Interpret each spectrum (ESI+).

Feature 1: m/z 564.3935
- 564.3940 (100.0) "C30H54N5O3S+ precursor",
- 70.0655 (73.9) "C4H8N+",
- 104.1070 (73.7) "C5H14NO+",
- 81.0701 (53.3) "C6H9+",
- 112.0870 (37.9) "C5H10N3+",
- 157.1084 (26.2) "C6H13N4O+",
- 60.0562 (21.9),
- 275.1177 (20.3),
- 146.9816 (16.4),
- 86.0967 (10.9) "C5H12N+",
- 162.1127 (10.7) "C7H16NO3+",
- 95.0856 (9.1) "C7H11+",
- 505.2303 (8.4),
- 140.0820 (8.2) "C6H10N3O+",
- 115.0870 (6.8) "C5H11N2O+",
- 79.0542 (6.8) "C6H7+",
- 69.0704 (6.4) "C5H9+",
- 87.0795 (6.3),
- 532.9918 (4.9),
- 303.2333 (4.6) "C20H31O2+",
- 547.3626 (4.5),
- 523.9109 (4.5)
Result: Best ion formula, uncertain: C30H54N5O3S+. Estimated probability 0.60. Retention 5.8 min.
Chance of each structure for C30H53N5O3S [M+H]+: 0.18 COC(=O)C(CSCC=C(C)CCC=C(C)CCC=C(C)CCC=C(C)C)NC(=O)C(N)CCCN=C(N)N (in silico); 0.82 not listed

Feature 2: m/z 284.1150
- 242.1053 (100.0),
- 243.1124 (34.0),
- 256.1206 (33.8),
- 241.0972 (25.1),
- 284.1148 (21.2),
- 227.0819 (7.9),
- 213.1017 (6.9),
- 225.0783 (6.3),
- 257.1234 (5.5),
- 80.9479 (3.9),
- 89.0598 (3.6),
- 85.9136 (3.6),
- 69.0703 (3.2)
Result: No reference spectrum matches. Formula: undetermined. Mass differences fit CO to 256.1206, C2H2O to 242.1053. Retention 5.2 min.

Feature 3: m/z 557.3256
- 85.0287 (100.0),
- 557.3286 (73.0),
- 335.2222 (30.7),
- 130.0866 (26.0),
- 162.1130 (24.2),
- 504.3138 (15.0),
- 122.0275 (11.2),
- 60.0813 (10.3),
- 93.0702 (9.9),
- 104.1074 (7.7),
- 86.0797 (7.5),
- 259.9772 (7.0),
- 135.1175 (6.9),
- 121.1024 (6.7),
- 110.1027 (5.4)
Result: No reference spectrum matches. Tentative formulas, best first: C28H49N2O7S+ 0.10. Small ions: 162.1130 C7H16NO3+, 135.1175 C10H15+, 130.0866 C6H12NO2+, 104.1074 C5H14NO+, 93.0702 C7H9+, 85.0287 C4H5O2+, 60.0813 C3H10N+. Possible markers: 85.0287 (the acylcarnitine marker). Retention 5.3 min.

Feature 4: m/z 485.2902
- 313.2737 (100.0) "C19H37O3+",
- 71.0859 (14.2) "C5H11+",
- 57.0704 (12.9) "C4H9+",
- 155.0106 (12.8) "C3H8O5P+",
- 85.1014 (7.1) "C6H13+",
- 90.9772 (5.8),
- 465.1542 (4.5),
- 328.6969 (4.3),
- 314.2763 (4.2),
- 95.0860 (4.1) "C7H11+",
- 83.0860 (3.6),
- 294.3386 (3.5),
- 98.9842 (3.5),
- 89.0595 (3.2)
Result: A weak lead: LPG 16:0, C22H45O9P, [M+H]+. Estimated probability 0.65. Retention 6.5 min.

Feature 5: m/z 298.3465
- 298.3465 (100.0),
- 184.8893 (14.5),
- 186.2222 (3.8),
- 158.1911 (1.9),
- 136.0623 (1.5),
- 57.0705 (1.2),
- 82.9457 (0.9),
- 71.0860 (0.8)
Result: Best ion formula, uncertain: C20H44N+. This scan alone may not settle the call. Retention 6.6 min.

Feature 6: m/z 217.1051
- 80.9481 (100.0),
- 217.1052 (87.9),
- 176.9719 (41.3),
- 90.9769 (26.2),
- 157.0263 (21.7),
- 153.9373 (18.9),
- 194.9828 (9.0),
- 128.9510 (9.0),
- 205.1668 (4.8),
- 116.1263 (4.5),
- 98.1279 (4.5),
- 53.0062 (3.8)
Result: Reads as inorganic or metal-containing ion. Estimated probability 0.80. Retention 6.6 min.

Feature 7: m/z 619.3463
- 315.1676 (100.0),
- 202.0840 (94.7) "C10H13NNaO2+",
- 148.0735 (23.4) "C7H11NNaO+",
- 327.1679 (21.4),
- 316.1712 (12.3),
- 203.0878 (10.4),
- 314.1554 (7.2) "C22H20NO+",
- 313.1515 (6.1),
- 619.3444 (5.1) "C33H48N4NaO6+ precursor",
- 184.0735 (3.4)
Result: Likely Stercobilinogen, CCC1C(=O)NC(Cc2[nH]c(Cc3[nH]c(CC4NC(=O)C(C)C4CC)c(C)c3CCC(=O)O)c(CCC(=O)O)c2C)C1C (C33H48N4O6, [M+Na]+). Estimated probability 0.77. Retention 5.2 min.
Chance of each structure for C33H48N4O6 [M+Na]+: 0.77 Stercobilinogen, CCC1C(=O)NC(Cc2[nH]c(Cc3[nH]c(CC4NC(=O)C(C)C4CC)c(C)c3CCC(=O)O)c(CCC(=O)O)c2C)C1C; 0.23 not listed

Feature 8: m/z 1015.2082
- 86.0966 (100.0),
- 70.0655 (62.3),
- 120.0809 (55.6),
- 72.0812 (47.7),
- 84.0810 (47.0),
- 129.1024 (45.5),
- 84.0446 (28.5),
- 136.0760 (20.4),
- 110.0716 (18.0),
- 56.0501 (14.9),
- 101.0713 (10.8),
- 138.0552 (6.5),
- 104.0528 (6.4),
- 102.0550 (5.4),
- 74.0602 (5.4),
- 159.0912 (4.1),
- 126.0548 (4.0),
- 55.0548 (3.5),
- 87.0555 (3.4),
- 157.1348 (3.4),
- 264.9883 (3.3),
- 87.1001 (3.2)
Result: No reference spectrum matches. Formula: undetermined. Small ions: 138.0552 C7H8NO2+, 136.0760 C8H10NO+, 129.1024 C6H13N2O+, 120.0809 C8H10N+, 110.0716 C5H8N3+, 102.0550 C4H8NO2+, 101.0713 C4H9N2O+, 86.0966 C5H12N+, 84.0810 C5H10N+, 84.0446 C4H6NO+, 74.0602 C3H8NO+, 72.0812 C4H10N+, 70.0655 C4H8N+, 56.0501 C3H6N+. Possible markers: 136.0760 (tyrosine immonium), 120.0809 (phenylalanine immonium), 110.0716 (histidine immonium). Retention 5.1 min.
